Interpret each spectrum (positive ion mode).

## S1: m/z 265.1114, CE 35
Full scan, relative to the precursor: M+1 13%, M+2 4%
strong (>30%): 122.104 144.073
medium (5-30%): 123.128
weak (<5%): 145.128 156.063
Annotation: Ion formula C12H17N4OS+; adduct and structure open. This scan alone may not settle the call. Much of the strong signal is not assigned to this ion. RT 342 s.

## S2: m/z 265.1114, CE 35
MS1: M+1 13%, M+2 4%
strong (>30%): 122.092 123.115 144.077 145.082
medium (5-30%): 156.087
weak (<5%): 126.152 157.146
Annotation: Ion formula C12H17N4OS+; adduct and structure open. This scan alone may not settle the call. Much of the strong signal is not assigned to this ion. RT 342 s.

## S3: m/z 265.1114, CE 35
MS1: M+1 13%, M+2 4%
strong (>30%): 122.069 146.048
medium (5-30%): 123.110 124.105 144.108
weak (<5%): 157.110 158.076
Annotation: Ion formula C12H17N4OS+; adduct and structure open. This scan alone may not settle the call. Much of the strong signal is not assigned to this ion. RT 343 s.

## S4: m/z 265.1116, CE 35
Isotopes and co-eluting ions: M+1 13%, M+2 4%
strong (>30%): 122.096 [C8H12N+ (loss of C4H5N3OS)] 144.027
medium (5-30%): 123.148
weak (<5%): 145.033 156.086
Annotation: Likely Thiamine, Cc1ncc(C[n+]2csc(CCO)c2C)c(N)n1 (C12H17N4OS, [M]+). This scan alone may not settle the call. Estimated probability 0.82. RT 344 s.
Structure candidates for C12H17N4OS [M]+, most likely first: Thiamine, Cc1ncc(C[n+]2csc(CCO)c2C)c(N)n1 0.82; other 0.18

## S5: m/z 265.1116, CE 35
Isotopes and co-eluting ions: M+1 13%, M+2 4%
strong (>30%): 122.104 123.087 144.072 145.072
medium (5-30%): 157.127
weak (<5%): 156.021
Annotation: Ion formula C12H17N4OS+; adduct and structure open. This scan alone may not settle the call. Much of the strong signal is not assigned to this ion. RT 344 s.

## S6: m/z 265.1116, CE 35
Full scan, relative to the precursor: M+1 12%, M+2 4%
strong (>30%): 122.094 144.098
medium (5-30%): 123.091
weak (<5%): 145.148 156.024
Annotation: Ion formula C12H17N4OS+; adduct and structure open. This scan alone may not settle the call. Much of the strong signal is not assigned to this ion. RT 345 s.

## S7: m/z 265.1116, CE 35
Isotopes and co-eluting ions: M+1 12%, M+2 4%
strong (>30%): 122.150 123.091 [C7H11N2+ (loss of C5H6N2OS)] 144.093 145.031
medium (5-30%): 157.061
weak (<5%): 156.017 248.158
Annotation: Ion formula C12H17N4OS+; adduct and structure open. This scan alone may not settle the call. Estimated probability 0.98. RT 346 s.

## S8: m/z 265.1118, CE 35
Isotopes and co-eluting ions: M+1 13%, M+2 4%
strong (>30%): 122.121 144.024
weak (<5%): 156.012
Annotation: Ion formula C12H17N4OS+; adduct and structure open. This scan alone may not settle the call. Much of the strong signal is not assigned to this ion. RT 347 s.

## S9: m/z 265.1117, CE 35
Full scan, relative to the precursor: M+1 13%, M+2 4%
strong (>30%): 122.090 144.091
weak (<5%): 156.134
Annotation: Ion formula C12H17N4OS+; adduct and structure open. This scan alone may not settle the call. Much of the strong signal is not assigned to this ion. RT 349 s.

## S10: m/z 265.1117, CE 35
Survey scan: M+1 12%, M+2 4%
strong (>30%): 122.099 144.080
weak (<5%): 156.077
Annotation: Ion formula C12H17N4OS+; adduct and structure open. This scan alone may not settle the call. Much of the strong signal is not assigned to this ion. RT 351 s.

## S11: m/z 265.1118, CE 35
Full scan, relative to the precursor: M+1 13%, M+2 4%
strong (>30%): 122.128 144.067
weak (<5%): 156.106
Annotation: Ion formula C12H17N4OS+; adduct and structure open. This scan alone may not settle the call. Much of the strong signal is not assigned to this ion. RT 353 s.

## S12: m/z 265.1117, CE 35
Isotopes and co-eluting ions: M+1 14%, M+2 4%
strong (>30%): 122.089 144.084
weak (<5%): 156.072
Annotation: Ion formula C12H17N4OS+; adduct and structure open. This scan alone may not settle the call. Much of the strong signal is not assigned to this ion. RT 355 s.

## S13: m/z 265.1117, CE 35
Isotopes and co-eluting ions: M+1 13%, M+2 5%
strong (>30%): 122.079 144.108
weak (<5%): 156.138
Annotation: Tentative composition C12H17N4OS+. This scan alone may not settle the call. Much of the strong signal is not assigned to this ion. RT 357 s.

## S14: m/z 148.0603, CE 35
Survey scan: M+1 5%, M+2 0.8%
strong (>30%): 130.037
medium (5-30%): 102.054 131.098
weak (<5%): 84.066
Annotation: Tentative composition C5H10NO4+. Much of the strong signal is not assigned to this ion. RT 358 s.

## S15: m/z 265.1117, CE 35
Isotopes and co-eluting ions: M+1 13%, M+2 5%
strong (>30%): 122.083 144.098
weak (<5%): 156.047 [C7H10NOS+ (loss of C5H7N3)]
Annotation: [M]+ of C12H17N4OS; best candidate, uncertain: Thiamine, Cc1ncc(C[n+]2csc(CCO)c2C)c(N)n1. This scan alone may not settle the call. Estimated probability 0.60. RT 358 s.
Structure candidates for C12H17N4OS [M]+, most likely first: Thiamine, Cc1ncc(C[n+]2csc(CCO)c2C)c(N)n1 0.60; Cc1nc(N)cc(C[n+]2csc(CCO)c2C)n1 0.03; other 0.37

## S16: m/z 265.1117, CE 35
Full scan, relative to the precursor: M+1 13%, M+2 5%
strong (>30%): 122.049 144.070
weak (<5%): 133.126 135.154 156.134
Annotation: [M]+ of C12H17N4OS; best candidate, uncertain: Thiamine, Cc1ncc(C[n+]2csc(CCO)c2C)c(N)n1. This scan alone may not settle the call. Estimated probability 0.60. RT 360 s.
Structure candidates for C12H17N4OS [M]+, most likely first: Thiamine, Cc1ncc(C[n+]2csc(CCO)c2C)c(N)n1 0.60; Cc1nc(N)cc(C[n+]2csc(CCO)c2C)n1 0.03; other 0.37

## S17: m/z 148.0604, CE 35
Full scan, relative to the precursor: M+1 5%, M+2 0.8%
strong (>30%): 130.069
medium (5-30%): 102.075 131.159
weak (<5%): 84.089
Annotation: Tentative composition C5H10NO4+. This scan alone may not settle the call. Much of the strong signal is not assigned to this ion. RT 363 s.

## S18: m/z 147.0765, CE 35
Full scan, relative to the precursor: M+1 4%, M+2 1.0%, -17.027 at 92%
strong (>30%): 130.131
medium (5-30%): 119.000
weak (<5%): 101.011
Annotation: Tentative composition C5H11N2O3+. This scan alone may not settle the call. Much of the strong signal is not assigned to this ion. RT 363 s.

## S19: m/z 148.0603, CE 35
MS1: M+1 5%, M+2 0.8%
strong (>30%): 130.049 [C5H8NO3+ (loss of H2O)]
medium (5-30%): 131.088
weak (<5%): 84.028
Annotation: Tentative composition C5H10NO4+. Estimated probability 0.78. RT 364 s.
Structure candidates for C5H9NO4 [M+H]+, most likely first: glutamic acid, NC(CCC(=O)O)C(=O)O 0.26; other 0.74

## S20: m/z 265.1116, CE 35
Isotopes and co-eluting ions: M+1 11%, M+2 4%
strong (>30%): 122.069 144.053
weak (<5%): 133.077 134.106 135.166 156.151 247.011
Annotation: Tentative composition C12H17N4OS+. Much of the strong signal is not assigned to this ion. RT 365 s.

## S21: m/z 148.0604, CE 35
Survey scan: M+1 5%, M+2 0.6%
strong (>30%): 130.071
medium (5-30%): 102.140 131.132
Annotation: Ion formula C5H10NO4+; adduct and structure open. Another ion of the same compound would help confirm this. Much of the strong signal is not assigned to this ion. RT 367 s.

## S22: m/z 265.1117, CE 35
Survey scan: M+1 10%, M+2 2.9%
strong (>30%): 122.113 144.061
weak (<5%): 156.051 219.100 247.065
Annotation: Tentative composition C12H17N4OS+. This scan alone may not settle the call. Much of the strong signal is not assigned to this ion. RT 367 s.

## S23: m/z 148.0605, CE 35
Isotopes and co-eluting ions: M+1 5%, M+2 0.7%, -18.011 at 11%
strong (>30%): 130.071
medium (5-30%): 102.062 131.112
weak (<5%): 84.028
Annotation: Tentative composition C5H10NO4+. Another ion of the same compound would help confirm this. Much of the strong signal is not assigned to this ion. RT 369 s.

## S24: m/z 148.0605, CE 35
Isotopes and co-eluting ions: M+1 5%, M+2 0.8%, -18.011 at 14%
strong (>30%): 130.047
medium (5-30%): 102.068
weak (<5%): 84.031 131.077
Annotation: Tentative composition C5H10NO4+. RT 372 s.

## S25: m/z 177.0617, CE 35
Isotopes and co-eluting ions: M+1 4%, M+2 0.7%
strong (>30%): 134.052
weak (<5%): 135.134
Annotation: Tentative composition C4H9N4O4+. Much of the strong signal is not assigned to this ion. RT 373 s.

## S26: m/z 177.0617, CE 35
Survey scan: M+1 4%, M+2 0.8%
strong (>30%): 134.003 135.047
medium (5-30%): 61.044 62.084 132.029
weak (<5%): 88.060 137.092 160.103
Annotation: Tentative composition C4H9N4O4+. Much of the strong signal is not assigned to this ion. RT 376 s.

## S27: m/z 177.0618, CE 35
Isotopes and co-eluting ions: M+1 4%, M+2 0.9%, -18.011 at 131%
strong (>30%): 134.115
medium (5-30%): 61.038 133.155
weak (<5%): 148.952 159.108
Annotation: Tentative composition C4H9N4O4+. Much of the strong signal is not assigned to this ion. RT 389 s.

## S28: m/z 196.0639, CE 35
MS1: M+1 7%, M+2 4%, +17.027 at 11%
strong (>30%): 100.040 [C4H6NO2+ (loss of C2H8O2S)] 114.092 [C6H12NO+ (loss of H2O3S)] 152.137
medium (5-30%): 108.091 134.088 178.147
weak (<5%): 88.069
Annotation: Tentative composition C6H14NO4S+. Estimated probability 0.58. RT 396 s.
Structure candidates for C6H13NO4S [M+H]+, most likely first: MES, O=S(=O)(O)CCN1CCOCC1 0.47; other 0.53

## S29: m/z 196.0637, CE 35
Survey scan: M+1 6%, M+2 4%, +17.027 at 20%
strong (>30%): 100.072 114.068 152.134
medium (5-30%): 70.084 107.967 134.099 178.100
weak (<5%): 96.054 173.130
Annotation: Tentative composition C6H14NO4S+. RT 403 s.

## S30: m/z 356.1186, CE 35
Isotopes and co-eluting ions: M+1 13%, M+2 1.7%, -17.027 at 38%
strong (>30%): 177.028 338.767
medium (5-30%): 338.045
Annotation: Tentative composition C12H22NO11+. Another ion of the same compound would help confirm this. Much of the strong signal is not assigned to this ion. RT 423 s.

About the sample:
Listed for the study as a whole: Physcomitrium patens, blank sample
Mass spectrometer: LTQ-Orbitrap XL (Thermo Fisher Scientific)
Run details: treatment: 34S treatment; tissue: gametophore; organism: Physcomitrium patens; strain: Gransden
Project: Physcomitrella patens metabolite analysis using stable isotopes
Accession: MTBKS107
